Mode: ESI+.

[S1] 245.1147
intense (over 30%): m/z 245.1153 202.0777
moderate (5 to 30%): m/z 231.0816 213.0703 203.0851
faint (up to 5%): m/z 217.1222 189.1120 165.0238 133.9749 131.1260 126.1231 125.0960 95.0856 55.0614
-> Composition C13H18NaO3+; not identified further. This ion alone may not settle the call. Much of the strong signal is not assigned to this ion. Retention time: 395 s.

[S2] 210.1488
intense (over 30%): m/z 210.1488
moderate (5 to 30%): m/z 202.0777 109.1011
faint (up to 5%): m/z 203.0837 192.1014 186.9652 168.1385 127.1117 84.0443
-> Tentative composition C12H20NO2+. Retention time: 405 s.

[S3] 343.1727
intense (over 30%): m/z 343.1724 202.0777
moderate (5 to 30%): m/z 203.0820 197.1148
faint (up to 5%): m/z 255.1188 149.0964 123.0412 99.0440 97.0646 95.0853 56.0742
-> Neutral losses: C6H10O4 to 197.1148. Candidate ion formulas, none certain: C21H27O2S+, score 0.08. Retention time: 412 s.

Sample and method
Listed for the study as a whole: Synechococcus, environmental samples
MS platform: Orbitrap Exploris 480
Run details: material: algal extract only; method: Pos mode, MS2, Orbitrap Exploris 480, C18
Project: DOM Interlab Ring Trial LCMS - Lab 26
MassIVE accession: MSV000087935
